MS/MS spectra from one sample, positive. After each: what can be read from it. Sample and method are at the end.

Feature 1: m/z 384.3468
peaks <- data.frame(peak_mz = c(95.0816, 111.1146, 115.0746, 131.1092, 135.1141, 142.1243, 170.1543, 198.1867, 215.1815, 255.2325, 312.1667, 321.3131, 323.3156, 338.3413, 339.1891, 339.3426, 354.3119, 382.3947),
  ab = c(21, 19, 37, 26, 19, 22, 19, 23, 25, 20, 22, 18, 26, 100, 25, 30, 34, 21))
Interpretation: Tentative composition C23H46NO3+. Retention time: 8.5 min.

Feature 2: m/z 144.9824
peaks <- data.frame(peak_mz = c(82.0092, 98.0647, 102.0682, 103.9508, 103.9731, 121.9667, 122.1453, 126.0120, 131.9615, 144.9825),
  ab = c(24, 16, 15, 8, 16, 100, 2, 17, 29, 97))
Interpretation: Reads as iron adduct ion (FeC3H7NO2+). A better scan would help confirm this. Retention time: 8.6 min.

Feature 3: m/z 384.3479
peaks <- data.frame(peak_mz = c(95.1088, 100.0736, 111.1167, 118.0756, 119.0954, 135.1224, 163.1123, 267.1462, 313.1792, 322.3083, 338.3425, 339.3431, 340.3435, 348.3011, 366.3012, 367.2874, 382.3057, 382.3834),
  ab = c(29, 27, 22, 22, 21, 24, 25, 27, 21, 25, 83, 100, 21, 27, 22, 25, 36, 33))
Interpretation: Tentative composition C23H46NO3+. Much of the strong signal is not assigned to this ion. Retention time: 8.5 min.

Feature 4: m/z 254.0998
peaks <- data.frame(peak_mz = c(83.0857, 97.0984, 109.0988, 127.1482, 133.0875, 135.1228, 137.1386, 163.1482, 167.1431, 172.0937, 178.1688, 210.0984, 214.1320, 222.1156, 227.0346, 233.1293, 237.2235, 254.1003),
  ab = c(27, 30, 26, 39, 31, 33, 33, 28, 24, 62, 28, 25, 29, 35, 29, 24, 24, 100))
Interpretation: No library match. No formula scored well. Fragments with one fitting formula: 83.0857 C6H11+. Retention time: 5.9 min.

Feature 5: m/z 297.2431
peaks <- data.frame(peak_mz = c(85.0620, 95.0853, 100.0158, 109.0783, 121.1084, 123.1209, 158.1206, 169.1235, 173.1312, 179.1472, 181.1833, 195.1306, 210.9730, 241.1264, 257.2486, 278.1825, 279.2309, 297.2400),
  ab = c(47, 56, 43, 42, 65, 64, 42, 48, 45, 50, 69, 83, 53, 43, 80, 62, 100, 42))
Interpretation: Composition C18H33O3+; not identified further. Much of the strong signal is not assigned to this ion. Retention time: 6.5 min.

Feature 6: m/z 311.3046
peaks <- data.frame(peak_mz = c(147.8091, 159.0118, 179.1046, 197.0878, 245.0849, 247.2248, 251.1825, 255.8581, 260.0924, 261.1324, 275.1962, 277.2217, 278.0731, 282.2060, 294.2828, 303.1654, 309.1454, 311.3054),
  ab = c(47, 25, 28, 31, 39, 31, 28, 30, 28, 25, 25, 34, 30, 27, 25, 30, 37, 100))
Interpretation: Tentative composition C19H39N2O+. A better scan would help confirm this. Much of the strong signal is not assigned to this ion. Retention time: 6.0 min.

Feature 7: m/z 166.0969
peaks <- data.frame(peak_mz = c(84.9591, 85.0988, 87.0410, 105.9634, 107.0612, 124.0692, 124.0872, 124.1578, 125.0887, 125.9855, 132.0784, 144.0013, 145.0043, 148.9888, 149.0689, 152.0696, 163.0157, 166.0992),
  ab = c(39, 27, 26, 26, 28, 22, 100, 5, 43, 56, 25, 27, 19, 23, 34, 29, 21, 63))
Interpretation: Tentative composition C8H12N3O+. A better scan would help confirm this. Much of the strong signal is not assigned to this ion. Retention time: 5.1 min.

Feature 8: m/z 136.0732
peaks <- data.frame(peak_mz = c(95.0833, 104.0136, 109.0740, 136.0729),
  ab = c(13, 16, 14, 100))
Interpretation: Tentative composition C6H11NNaO+. A better scan would help confirm this. Retention time: 7.0 min.

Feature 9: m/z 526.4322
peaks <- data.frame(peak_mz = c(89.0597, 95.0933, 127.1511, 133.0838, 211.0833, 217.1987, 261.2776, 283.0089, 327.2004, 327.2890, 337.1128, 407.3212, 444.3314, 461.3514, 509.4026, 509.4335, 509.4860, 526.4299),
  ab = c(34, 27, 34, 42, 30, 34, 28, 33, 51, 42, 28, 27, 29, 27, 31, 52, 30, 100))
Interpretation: Tentative composition C27H60NO8+. The call may need more than this one scan. Much of the strong signal is not assigned to this ion. Retention time: 7.1 min.

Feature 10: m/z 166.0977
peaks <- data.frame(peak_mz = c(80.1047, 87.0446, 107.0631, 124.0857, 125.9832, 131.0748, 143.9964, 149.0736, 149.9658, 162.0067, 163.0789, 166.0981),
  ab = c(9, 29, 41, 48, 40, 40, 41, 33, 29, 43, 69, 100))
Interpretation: Tentative composition C8H12N3O+. A better scan would help confirm this. Much of the strong signal is not assigned to this ion. Retention time: 5.0 min.

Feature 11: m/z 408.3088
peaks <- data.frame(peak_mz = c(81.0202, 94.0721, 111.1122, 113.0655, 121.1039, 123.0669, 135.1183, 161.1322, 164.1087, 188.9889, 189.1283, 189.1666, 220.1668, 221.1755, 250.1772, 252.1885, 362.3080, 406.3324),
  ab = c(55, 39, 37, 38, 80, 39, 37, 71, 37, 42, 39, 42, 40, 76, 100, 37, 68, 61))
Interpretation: Tentative composition C24H42NO4+. A better scan would help confirm this. Retention time: 7.8 min.

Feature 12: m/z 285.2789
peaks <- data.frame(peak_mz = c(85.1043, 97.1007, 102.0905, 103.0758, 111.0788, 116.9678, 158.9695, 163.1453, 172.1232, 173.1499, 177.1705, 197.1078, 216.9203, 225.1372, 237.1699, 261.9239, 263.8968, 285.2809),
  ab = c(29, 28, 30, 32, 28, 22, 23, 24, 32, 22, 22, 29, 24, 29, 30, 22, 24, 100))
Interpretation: Tentative composition C18H37O2+. Much of the strong signal is not assigned to this ion. Retention time: 8.5 min.

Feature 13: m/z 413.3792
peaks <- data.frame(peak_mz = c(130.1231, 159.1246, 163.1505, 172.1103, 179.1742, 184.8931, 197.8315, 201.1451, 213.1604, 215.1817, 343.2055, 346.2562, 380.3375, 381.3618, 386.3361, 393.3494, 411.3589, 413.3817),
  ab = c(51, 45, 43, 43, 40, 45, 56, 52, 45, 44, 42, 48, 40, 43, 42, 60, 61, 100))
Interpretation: Tentative composition C29H49O+. Much of the strong signal is not assigned to this ion. Retention time: 8.2 min.

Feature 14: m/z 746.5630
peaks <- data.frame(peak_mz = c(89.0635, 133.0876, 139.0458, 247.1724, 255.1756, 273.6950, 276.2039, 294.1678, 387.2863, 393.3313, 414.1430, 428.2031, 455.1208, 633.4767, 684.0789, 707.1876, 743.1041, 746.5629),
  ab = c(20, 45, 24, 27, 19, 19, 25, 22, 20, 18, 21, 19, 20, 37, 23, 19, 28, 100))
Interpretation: Tentative composition C37H80NO13+. Much of the strong signal is not assigned to this ion. Retention time: 7.1 min.

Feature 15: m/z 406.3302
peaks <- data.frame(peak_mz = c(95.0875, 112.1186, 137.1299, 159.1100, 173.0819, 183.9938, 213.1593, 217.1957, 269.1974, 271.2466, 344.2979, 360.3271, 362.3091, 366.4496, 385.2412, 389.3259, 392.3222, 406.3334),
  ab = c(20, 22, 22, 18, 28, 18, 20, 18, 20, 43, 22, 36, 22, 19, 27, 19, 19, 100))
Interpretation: Tentative composition C25H44NO3+. A better scan would help confirm this. Much of the strong signal is not assigned to this ion. Retention time: 8.5 min.

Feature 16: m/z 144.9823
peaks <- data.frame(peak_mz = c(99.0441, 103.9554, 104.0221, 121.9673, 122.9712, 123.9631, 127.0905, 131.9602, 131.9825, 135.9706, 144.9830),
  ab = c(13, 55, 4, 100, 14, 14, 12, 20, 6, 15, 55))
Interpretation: Reads as iron adduct ion (FeC3H7NO2+). A better scan would help confirm this. Retention time: 8.5 min.

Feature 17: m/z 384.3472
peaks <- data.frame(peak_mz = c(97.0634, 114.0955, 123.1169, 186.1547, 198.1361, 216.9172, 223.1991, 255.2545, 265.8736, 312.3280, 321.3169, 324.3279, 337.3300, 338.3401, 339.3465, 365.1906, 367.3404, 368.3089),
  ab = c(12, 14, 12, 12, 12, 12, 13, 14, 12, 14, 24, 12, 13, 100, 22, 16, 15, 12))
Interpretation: Composition C23H46NO3+; not identified further. Retention time: 8.6 min.

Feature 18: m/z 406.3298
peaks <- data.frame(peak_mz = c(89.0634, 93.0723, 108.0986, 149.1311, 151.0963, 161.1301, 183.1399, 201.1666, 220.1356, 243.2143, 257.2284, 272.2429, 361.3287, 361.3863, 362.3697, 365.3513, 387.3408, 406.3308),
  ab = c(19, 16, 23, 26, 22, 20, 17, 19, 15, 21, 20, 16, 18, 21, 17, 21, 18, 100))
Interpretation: Tentative composition C25H44NO3+. A better scan would help confirm this. Much of the strong signal is not assigned to this ion. Retention time: 8.5 min.

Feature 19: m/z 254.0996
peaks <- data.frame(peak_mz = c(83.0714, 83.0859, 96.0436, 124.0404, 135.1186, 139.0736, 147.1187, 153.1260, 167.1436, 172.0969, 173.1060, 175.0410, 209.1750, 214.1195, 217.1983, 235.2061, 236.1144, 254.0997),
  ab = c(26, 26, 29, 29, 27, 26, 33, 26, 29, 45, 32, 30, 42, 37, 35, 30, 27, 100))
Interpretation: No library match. No formula scored well. Fragments with one fitting formula: 135.1186 C10H15+, 83.0859 C6H11+. Retention time: 5.9 min.

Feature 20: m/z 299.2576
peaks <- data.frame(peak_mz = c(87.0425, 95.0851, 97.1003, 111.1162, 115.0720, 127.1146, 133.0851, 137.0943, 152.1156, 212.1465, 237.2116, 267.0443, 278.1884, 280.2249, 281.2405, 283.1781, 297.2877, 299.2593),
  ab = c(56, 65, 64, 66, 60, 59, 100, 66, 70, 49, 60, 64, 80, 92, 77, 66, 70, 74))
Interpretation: Composition C18H35O3+; not identified further. A better scan would help confirm this. Much of the strong signal is not assigned to this ion. Retention time: 6.8 min.

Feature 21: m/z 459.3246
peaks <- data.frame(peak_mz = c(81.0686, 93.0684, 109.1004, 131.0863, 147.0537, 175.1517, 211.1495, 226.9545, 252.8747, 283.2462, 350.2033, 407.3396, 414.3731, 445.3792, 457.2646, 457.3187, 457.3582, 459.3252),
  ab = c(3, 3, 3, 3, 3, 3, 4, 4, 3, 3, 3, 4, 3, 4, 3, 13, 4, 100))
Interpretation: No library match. No formula scored well. Fragments with one fitting formula: 131.0863 C10H11+. Retention time: 8.3 min.

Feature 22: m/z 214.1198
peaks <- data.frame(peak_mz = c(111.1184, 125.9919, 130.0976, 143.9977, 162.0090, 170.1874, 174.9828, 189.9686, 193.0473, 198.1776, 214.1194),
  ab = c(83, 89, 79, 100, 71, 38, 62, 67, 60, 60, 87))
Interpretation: Tentative composition C12H17NNaO+. This ion alone may not settle the call. Retention time: 6.3 min.

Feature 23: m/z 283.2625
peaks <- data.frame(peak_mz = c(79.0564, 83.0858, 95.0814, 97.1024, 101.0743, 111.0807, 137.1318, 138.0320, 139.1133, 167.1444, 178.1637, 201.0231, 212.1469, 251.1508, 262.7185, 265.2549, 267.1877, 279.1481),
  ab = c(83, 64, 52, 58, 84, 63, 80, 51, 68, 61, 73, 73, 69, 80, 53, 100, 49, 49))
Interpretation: Composition C18H35O2+; not identified further. A better scan would help confirm this. Much of the strong signal is not assigned to this ion. Retention time: 6.6 min.

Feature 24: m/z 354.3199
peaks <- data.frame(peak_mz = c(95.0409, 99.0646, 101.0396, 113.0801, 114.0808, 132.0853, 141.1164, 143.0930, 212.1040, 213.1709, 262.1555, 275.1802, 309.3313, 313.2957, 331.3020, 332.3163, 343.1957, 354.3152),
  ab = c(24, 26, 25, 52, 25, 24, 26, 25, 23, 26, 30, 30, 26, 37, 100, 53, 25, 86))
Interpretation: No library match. No formula scored well. Fragments with one fitting formula: 101.0396 C8H5+. Retention time: 7.6 min.

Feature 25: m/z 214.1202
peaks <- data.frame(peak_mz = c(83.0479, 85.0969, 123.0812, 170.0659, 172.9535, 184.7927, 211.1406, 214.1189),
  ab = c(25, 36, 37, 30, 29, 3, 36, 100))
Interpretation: Composition C12H17NNaO+; not identified further. This ion alone may not settle the call. Retention time: 6.1 min.

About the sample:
Species: Homo sapiens
Acquired on: maXis
Preparation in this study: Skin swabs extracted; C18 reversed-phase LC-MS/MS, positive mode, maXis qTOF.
Study design: Skin swabs from Hadza people and from chimpanzees, plus environmental items such as repellents, were profiled by untargeted LC-MS/MS. The design compares skin of different body sites and species against control blanks.
Method: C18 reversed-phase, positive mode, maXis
Material: skin swab
Title: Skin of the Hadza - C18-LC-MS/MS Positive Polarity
